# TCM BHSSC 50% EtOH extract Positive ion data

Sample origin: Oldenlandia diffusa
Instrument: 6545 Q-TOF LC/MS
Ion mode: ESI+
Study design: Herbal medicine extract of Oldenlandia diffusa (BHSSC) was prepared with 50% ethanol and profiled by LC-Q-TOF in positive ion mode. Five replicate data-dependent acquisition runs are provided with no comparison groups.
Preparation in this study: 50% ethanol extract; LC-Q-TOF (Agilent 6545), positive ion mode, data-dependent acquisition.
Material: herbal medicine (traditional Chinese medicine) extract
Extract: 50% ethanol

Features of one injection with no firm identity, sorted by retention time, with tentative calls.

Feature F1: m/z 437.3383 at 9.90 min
105.070 53 C8H9+
107.085 100 C8H11+
108.043 38
109.065 18 C7H9O+
111.079 31 C7H11O+
119.084 50 C9H11+
121.099 37
122.102 22
123.079 49 C8H11O+
125.096 19 C8H13O+
130.094 24
133.100 57
135.078 42
141.066 19
142.078 19
145.099 35 C11H13+
147.116 24 C11H15+
151.113 17
157.100 25 C12H13+
159.117 25 C12H15+
161.130 31
163.110 38 C11H15O+
169.100 25 C13H13+
200.089 29
251.164 17
305.137 29
338.184 22
376.274 25
Interpretation: Ion formula probably C30H45O2+. Another ion of the same compound would help confirm this.

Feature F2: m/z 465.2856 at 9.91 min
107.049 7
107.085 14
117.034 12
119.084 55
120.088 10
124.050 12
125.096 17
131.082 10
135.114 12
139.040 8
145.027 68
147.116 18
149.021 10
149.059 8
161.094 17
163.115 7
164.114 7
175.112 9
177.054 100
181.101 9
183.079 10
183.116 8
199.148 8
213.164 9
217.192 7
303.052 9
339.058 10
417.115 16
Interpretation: Fragments with one fitting formula: 107.085 C8H11+. Candidate ion formulas, none certain: C27H37N4O3+ (score 0.15, explains 84%).

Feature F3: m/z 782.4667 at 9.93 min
107.085 20 C8H11+
111.079 16
121.099 11
133.057 17
133.101 25
135.079 38 C9H11O+
149.131 27 C11H17+
161.130 17
165.090 40 C10H13O2+
177.162 30 C13H21+
179.106 13 C11H15O2+
189.163 51 C14H21+
191.145 18
191.178 100 C14H23+
199.148 28 C15H19+
201.163 37 C15H21+
203.179 42 C15H23+
205.120 11
205.195 76 C15H25+
209.150 12
217.196 21 C16H25+
223.166 15
235.144 20
247.167 65 C16H23O2+
315.238 17
393.349 16 C29H45+
439.353 28 C30H47O2+
496.105 14
Interpretation: Likely formula C41H64O13 ([M+NH4]+, ion C41H68NO13+).
Candidates for C41H64O13 [M+NH4]+, with the chance of each: 0.19 Momordin Ic, CC1(C)CCC2(C(=O)O)CCC3(C)C(=CCC4C5(C)CCC(OC6OC(C(=O)O)C(O)C(OC7OCC(O)C(O)C7O)C6O)C(C)(C)C5CCC43C)C2C1 | 0.14 Narcissiflorine, CC1(C)CCC2(C(=O)O)CCC3(C)C(=CCC4C5(C)CCC(OC6OC(C(=O)O)C(OC7OC(CO)C(O)C7O)C(O)C6O)C(C)(C)C5CCC43C)C2C1 | 0.67 something else

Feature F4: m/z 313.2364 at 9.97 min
105.069 100 C8H9+
107.085 12 C8H11+
109.101 36 C8H13+
117.069 20 C9H9+ (loss of C9H24O4)
119.084 17 C9H11+ (loss of C9H22O4)
120.884 41
122.037 18
128.064 24
131.086 29 C10H11+ (loss of C8H22O4)
131.108 12
133.101 28
135.076 22
141.069 42 C11H9+ (loss of C7H24O4)
151.109 7
152.112 9
158.107 16
159.113 11
161.094 26 C11H13O+ (loss of C7H20O3)
169.103 5
173.099 13
175.108 13
181.063 5
197.062 28
215.178 14 C16H23+ (loss of C2H10O4)
251.098 4
269.158 24
Interpretation: Ion formula probably C18H33O4+.

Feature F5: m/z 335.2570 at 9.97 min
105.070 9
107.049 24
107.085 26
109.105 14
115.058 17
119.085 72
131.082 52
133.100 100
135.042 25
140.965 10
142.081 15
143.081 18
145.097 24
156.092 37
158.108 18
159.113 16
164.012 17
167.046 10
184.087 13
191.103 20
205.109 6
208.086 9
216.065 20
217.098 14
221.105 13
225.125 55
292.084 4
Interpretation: Ion formula probably C21H35O3+. Much of the strong signal is not assigned to this ion.

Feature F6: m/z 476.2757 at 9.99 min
107.085 14 C8H11+
109.101 15 C8H13+
119.084 37 C9H11+
120.079 7 C8H10N+
121.099 7
123.117 5 C9H15+
133.100 7
135.082 9
141.091 6 C8H13O2+
143.084 7 C11H11+
145.104 5
147.116 9 C11H15+
159.115 22 C12H15+
160.118 10
166.119 8
167.993 5
169.098 5 C6H18O3P+
193.082 7
196.169 16 C12H22NO+
206.089 7
207.100 11 C12H15O3+
208.166 9
210.141 7
224.200 7 C14H26NO+
236.201 12 C15H26NO+
243.209 9 C18H27+
260.202 7 C17H26NO+
304.264 100 C20H34NO+ (loss of C3H9O6P)
Interpretation: Ion formula probably C23H43NO7P+.
Candidates for C23H42NO7P [M+H]+, with the chance of each: 0.44 GP-NAE 18:3, CCCCCC=CCC=CCC=CCCCCC(=O)NCCOP(=O)(O)OCC(O)CO | 0.56 something else

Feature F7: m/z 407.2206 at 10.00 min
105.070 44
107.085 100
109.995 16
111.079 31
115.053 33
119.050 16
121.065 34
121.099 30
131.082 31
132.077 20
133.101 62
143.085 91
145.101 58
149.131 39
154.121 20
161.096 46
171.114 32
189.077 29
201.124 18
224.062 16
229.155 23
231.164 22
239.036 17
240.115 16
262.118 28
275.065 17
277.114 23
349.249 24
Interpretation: Fragments with one fitting formula: 145.101 C11H13+, 107.085 C8H11+, 105.070 C8H9+.

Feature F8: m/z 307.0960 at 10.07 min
105.070 26 C8H9+
107.085 22
108.972 12
113.977 13
164.061 12
165.069 13 C13H9+ (loss of C6H6O4)
166.078 13
178.077 14
181.101 17
190.077 13
193.066 30 C14H9O+ (loss of C5H6O3)
208.087 13
209.095 27 C15H13O+ (loss of C4H2O3)
215.082 31
222.065 10
223.109 13 C16H15O+ (loss of C3O3)
233.092 11
235.071 13
236.088 17
237.089 13 C16H13O2+ (loss of C3H2O2)
239.073 16
246.067 12
249.054 14 C16H9O3+ (loss of C3H6O)
261.089 19 C18H13O2+ (loss of CH2O2)
263.070 61 C17H11O3+ (loss of C2H4O)
264.076 93
265.085 100 C17H13O3+ (loss of C2H2O)
273.055 10
Interpretation: Likely formula C19H14O4 ([M+H]+, ion C19H15O4+).
Candidates for C19H14O4 [M+H]+, with the chance of each: 0.26 1,6,6-trimethylnaphtho[1,2-g][1]benzofuran-7,10,11-trione, Cc1coc2c1C(=O)C(=O)c1c-2ccc2c1C=CC(=O)C2(C)C | 0.04 CC12CCC(=O)c3coc(c31)C(=O)c1cc3c(cc12)C(=O)CC3 (in silico) | 0.70 something else

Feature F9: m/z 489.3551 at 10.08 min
105.069 86 C8H9+
107.085 37 C8H11+
111.082 20
119.084 100 C9H11+
123.078 24
125.095 41 C8H13O+
127.037 18
131.086 20 C10H11+
133.100 54
135.081 43 C9H11O+
135.114 31
137.058 17 C8H9O2+
138.103 17
145.098 33
147.116 42 C11H15+
149.097 29
151.148 24 C11H19+
157.100 20 C12H13+
161.130 16
165.090 18 C10H13O2+
169.101 38 C13H13+
173.059 19 C11H9O2+
178.136 20
185.132 23 C14H17+
210.141 19
213.123 20
235.134 26 C14H19O3+
251.036 17
Interpretation: Ion formula probably C30H49O5+.

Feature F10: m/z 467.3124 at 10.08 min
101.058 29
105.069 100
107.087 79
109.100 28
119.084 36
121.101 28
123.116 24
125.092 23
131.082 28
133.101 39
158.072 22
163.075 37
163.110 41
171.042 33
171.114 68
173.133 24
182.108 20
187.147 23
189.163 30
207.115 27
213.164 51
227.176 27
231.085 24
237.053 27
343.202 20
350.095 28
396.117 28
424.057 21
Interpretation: Fragments with one fitting formula: 123.116 C9H15+.

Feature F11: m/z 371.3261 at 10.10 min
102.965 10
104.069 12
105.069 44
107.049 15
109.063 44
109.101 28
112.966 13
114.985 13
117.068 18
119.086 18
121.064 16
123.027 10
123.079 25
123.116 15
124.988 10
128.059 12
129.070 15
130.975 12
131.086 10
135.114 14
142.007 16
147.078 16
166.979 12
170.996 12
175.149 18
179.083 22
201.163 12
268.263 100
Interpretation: Candidate ion formulas, none certain: C21H43N2O3+ (score 0.57, explains 72%). If C21H43N2O3+: assigned ions: 268.263 C17H34NO+, 201.163 C15H21+, 175.149 C13H19+, 131.086 C10H11+, 129.070 C10H9+, 123.116 C9H15+, 123.079 C8H11O+, 121.064 C8H9O+, 119.086 C9H11+, 117.068 C9H9+, 109.101 C8H13+, 109.063 C7H9O+, 107.049 C7H7O+, 105.069 C8H9+, 104.069 C4H10NO2+.

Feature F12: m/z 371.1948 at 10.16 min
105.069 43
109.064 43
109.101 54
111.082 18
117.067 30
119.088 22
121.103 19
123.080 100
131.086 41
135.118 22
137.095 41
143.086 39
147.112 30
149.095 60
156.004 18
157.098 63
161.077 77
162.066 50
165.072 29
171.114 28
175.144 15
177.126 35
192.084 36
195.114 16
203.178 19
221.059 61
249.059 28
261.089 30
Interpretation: Fragments with one fitting formula: 135.118 C10H15+, 131.086 C10H11+, 109.101 C8H13+, 105.069 C8H9+.

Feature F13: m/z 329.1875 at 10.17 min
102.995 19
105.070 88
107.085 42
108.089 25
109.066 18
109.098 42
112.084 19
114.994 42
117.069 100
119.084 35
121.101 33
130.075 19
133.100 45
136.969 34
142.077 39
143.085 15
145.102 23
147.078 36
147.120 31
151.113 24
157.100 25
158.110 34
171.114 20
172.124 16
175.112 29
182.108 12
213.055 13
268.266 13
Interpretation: Fragments with one fitting formula: 145.102 C11H13+, 143.085 C11H11+, 109.066 C7H9O+, 105.070 C8H9+.

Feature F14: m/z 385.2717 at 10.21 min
105.069 100 C8H9+
107.084 63 C8H11+
108.089 17
109.066 30
113.098 15
119.087 24
121.099 16
131.086 43 C10H11+
133.065 14 C9H9O+
133.100 32
134.071 15
138.055 35
142.078 23
143.085 34 C11H11+
145.102 16 C11H13+
149.093 20
157.005 24
159.115 19 C12H15+
161.132 36 C12H17+
162.134 23
169.098 17
171.118 33
173.060 20 C11H9O2+
187.147 77 C14H19+ (loss of C11H18O3)
211.149 13
217.124 19
226.063 19
349.212 16
Interpretation: Ion formula probably C25H37O3+. Another ion of the same compound would help confirm this.

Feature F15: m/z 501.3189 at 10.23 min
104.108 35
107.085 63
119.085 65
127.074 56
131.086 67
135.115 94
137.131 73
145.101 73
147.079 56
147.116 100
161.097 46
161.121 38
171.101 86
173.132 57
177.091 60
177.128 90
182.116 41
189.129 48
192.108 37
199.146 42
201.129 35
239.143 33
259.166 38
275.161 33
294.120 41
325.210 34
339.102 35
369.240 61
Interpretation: Fragments with one fitting formula: 173.132 C13H17+, 145.101 C11H13+, 131.086 C10H11+, 119.085 C9H11+, 107.085 C8H11+, 104.108 C5H14NO+. Often a marker: 104.108 (choline); isomers are possible.
